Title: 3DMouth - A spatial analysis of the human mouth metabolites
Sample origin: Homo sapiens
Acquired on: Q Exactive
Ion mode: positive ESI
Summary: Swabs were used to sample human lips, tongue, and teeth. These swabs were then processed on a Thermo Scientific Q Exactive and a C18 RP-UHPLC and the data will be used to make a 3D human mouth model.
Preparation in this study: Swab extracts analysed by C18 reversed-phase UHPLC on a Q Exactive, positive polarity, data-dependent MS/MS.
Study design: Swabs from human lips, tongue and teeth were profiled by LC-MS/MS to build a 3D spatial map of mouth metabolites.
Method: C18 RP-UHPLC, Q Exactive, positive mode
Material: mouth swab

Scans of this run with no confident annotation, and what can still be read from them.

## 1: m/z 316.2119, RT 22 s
strong (>30%): 216.1228 [C10H18NO4+ loss of C6H12O] 316.2115 [C16H30NO5+ precursor]
medium (5-30%): 84.0822 85.0663 102.0929 123.1169 [C9H15+ loss of C7H15NO5] 159.0653 [C7H11O4+ loss of C9H19NO] 172.9547 176.0916 [C7H14NO4+ loss of C9H16O] 190.9654 214.9626 217.1264 236.9406 252.9226 254.9521 270.9288
weak (<5%): 81.0711 99.0452 115.0407 116.1081 154.9440 196.8806 256.9084
ID: C16H30NO5+; most likely C16H29NO5 as [M+H]+. No structure assigned. A better scan would help confirm this. Estimated probability 0.78.
Possible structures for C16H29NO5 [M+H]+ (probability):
COC(=O)CCC(=O)OCCN1C(C)(C)CC(O)CC1(C)C (0.31)
C=C(CC(=O)OC)OOCCN1C(C)(C)CC(O)CC1(C)C (0.22)
something else (0.47)

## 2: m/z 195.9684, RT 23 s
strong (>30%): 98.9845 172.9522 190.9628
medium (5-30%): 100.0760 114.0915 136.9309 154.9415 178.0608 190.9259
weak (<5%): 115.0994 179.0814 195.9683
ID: Likely inorganic or metal-containing ion. Estimated probability 0.80.

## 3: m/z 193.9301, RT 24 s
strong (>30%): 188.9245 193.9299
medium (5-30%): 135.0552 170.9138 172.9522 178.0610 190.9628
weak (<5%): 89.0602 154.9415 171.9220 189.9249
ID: Probably not a sample metabolite as such: iron adduct ion, FeC3H5NO3Cl+. Estimated probability 0.96.

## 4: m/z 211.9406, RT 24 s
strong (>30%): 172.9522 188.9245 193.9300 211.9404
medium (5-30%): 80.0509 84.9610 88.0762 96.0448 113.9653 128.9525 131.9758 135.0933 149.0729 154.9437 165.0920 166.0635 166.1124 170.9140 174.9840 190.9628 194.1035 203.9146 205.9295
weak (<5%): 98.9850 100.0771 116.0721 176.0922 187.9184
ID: Probably not a sample metabolite as such: iron adduct ion, FeC3H7NO4Cl+. Estimated probability 0.87.

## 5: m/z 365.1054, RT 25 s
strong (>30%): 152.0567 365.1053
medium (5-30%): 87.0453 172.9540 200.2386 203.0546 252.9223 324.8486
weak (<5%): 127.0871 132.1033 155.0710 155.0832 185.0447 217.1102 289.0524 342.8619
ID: Composition C12H22NaO11+; not identified further. A better scan would help confirm this.

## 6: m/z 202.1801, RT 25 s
strong (>30%): 102.0917 [C5H12NO+ loss of C6H12O] 202.1800 [C11H24NO2+ precursor]
weak (<5%): 85.0289 [C4H5O2+ loss of C7H19N] 85.0653 [C5H9O+ loss of C6H15NO] 103.0950 114.0916 [C6H12NO+ loss of C5H12O] 123.1167 [C9H15+ loss of C2H9NO2] 128.9510 146.1176 185.0705
ID: [M+H]+ of C11H23NO2, probably 4-Hydroxy-1-(2-hydroxyethyl)-2,2,6,6-tetramethylpiperidine, CC1(C)CC(O)CC(C)(C)N1CCO. Estimated probability 0.76.
Possible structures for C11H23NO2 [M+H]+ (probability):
4-Hydroxy-1-(2-hydroxyethyl)-2,2,6,6-tetramethylpiperidine, CC1(C)CC(O)CC(C)(C)N1CCO (0.76)
1-hydroxy-2,2,6-trimethyl-6-propylpiperidin-4-ol, CCCC1(C)CC(O)CC(C)(C)N1O (0.03)
something else (0.21)

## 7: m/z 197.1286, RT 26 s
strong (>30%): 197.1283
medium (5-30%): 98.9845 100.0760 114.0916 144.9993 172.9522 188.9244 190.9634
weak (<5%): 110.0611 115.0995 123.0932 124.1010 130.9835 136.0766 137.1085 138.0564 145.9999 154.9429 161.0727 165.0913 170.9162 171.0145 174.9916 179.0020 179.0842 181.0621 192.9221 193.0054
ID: Best ion formula, uncertain: C10H17N2O2+.

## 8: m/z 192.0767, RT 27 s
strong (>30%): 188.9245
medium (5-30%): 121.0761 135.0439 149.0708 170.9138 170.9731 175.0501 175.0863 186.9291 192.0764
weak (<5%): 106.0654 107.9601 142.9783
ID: C9H10N3O2+; most likely C9H9N3O2 as [M+H]+. No structure assigned. Much of the strong signal is not assigned to this ion.

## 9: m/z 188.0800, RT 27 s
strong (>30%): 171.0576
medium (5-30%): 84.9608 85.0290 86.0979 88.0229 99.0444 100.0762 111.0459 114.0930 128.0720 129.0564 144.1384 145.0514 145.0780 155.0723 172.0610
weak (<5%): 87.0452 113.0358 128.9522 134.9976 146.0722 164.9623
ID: Composition C8H11N3NaO+; not identified further. This ion alone may not settle the call. Much of the strong signal is not assigned to this ion.

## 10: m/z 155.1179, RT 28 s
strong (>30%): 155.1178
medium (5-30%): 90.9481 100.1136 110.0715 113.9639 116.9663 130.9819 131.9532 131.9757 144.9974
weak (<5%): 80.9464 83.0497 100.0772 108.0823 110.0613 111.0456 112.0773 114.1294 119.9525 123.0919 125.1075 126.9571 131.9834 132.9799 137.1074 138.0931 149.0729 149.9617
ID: C8H15N2O+; most likely C8H14N2O as [M+H]+. No structure assigned.

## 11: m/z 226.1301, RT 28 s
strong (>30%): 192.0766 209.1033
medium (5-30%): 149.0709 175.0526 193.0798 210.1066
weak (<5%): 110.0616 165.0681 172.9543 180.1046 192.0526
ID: Best ion formula, uncertain: C9H16N5O2+. Much of the strong signal is not assigned to this ion.

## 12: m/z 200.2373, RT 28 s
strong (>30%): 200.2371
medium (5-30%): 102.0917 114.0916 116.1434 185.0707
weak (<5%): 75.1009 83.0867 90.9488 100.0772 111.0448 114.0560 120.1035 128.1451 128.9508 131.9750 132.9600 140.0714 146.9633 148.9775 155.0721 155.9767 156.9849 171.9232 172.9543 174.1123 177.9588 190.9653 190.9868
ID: Best ion formula, uncertain: C13H30N+.

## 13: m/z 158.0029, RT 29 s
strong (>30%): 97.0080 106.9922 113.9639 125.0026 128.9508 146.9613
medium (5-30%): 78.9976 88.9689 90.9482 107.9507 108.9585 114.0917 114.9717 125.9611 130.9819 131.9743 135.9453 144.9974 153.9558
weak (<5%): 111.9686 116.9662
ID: Likely inorganic or metal-containing ion. A better scan would help confirm this. Estimated probability 0.78.

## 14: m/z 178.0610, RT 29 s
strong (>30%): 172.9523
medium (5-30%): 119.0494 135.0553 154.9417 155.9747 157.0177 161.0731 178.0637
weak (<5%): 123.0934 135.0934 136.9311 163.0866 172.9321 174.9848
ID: C8H8N3O2+; most likely C8H7N3O2 as [M+H]+. No structure assigned. Much of the strong signal is not assigned to this ion.

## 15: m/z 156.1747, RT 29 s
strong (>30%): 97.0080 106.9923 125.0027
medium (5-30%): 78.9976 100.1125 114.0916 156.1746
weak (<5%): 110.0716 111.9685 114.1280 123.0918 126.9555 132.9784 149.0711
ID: Composition C10H22N+; not identified further. Much of the strong signal is not assigned to this ion.

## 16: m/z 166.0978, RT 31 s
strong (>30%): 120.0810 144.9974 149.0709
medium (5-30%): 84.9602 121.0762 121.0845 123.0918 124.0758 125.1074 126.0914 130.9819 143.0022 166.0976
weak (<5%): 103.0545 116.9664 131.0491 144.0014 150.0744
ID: C8H12N3O+; most likely C8H11N3O as [M+H]+. No structure assigned.

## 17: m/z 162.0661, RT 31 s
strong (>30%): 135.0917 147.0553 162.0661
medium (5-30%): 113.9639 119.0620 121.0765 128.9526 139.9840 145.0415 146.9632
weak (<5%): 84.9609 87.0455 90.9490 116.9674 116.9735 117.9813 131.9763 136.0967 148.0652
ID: Composition C8H8N3O+; not identified further. A better scan would help confirm this.

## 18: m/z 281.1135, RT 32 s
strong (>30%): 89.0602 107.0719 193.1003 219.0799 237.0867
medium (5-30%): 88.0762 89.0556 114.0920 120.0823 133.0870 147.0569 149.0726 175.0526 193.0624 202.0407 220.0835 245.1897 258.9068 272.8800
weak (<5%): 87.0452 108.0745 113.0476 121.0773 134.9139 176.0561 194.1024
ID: Best ion formula, uncertain: C13H17N2O5+. A better scan would help confirm this. Much of the strong signal is not assigned to this ion.

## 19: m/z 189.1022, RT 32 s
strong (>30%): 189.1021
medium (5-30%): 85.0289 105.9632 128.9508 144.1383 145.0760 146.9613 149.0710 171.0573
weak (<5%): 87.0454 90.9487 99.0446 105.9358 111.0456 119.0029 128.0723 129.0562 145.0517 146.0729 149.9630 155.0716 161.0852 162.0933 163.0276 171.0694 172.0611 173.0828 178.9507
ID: C11H13N2O+; most likely C11H12N2O as [M+H]+. No structure assigned.
